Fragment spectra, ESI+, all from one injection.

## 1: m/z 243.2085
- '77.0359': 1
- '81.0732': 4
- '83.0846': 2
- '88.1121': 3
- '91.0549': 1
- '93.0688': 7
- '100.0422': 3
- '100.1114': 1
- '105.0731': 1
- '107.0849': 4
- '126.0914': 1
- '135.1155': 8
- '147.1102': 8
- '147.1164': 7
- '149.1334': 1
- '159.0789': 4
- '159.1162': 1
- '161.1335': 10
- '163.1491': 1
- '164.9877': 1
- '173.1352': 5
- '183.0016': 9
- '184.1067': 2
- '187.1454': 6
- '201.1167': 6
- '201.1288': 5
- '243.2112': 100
Best ion formula, uncertain: C18H27+. A better scan would help confirm this. Eluted at 10.7 min.

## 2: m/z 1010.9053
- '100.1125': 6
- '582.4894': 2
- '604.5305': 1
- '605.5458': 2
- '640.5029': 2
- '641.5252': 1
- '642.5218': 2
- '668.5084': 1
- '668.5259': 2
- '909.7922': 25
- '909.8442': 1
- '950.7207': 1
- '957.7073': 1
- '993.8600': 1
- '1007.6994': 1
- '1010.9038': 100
Best ion formula, uncertain: C63H121NNaO6+. This ion alone may not settle the call. Confidence 0.51. Eluted at 10.8 min.
Peak formulas, by exact mass: 100.1125 = C6H14N+; 582.4894 = C36H65NNaO3+; 605.5458 = C37H74NaO4+; 909.7922 = C57H106NaO6+; 1010.9038 = C63H121NNaO6+ (precursor)

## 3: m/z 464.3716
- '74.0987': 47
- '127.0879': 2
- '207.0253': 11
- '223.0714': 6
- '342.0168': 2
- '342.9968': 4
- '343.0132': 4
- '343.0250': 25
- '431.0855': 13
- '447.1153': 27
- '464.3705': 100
Best ion formula, uncertain: C28H50NO4+. A better scan would help confirm this. Eluted at 10.8 min.

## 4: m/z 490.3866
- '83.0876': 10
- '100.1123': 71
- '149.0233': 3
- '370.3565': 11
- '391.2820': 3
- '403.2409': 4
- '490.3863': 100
Likely formula C30H51NO4 ([M+H]+, ion C30H52NO4+). Likely class: Steroids and steroid derivatives. A better scan would help confirm this. Confidence 0.73. Eluted at 10.8 min.
Peak formulas, by exact mass: 100.1123 = C6H14N+; 149.0233 = C8H5O3+; 490.3863 = C30H52NO4+ (precursor)

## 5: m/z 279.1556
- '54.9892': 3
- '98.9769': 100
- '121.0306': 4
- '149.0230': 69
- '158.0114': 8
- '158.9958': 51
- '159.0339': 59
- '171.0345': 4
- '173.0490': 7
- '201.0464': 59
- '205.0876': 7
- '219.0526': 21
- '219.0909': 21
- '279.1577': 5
Likely calcium adduct ion: CaC10H27N2O4+. Confidence 0.73. Eluted at 10.8 min.

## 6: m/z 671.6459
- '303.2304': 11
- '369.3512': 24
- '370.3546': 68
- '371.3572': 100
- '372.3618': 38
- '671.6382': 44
Best ion formula, uncertain: C44H83N2O2+. This ion alone may not settle the call. Confidence 0.63. Eluted at 10.9 min.
Peak formulas, by exact mass: 303.2304 = C20H31O2+; 369.3512 = C27H45+; 371.3572 = C26H45N+•; 671.6382 = C44H83N2O2+ (precursor)

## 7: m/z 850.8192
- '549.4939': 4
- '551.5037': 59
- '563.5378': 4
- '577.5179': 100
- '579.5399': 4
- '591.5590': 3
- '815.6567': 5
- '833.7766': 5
Best ion formula, uncertain: C54H108NO5+. Eluted at 11.0 min.

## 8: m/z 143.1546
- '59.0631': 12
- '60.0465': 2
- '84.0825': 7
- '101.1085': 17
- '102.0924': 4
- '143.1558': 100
Likely formula C8H18N2 ([M+H]+, ion C8H19N2+). Eluted at 11.0 min.

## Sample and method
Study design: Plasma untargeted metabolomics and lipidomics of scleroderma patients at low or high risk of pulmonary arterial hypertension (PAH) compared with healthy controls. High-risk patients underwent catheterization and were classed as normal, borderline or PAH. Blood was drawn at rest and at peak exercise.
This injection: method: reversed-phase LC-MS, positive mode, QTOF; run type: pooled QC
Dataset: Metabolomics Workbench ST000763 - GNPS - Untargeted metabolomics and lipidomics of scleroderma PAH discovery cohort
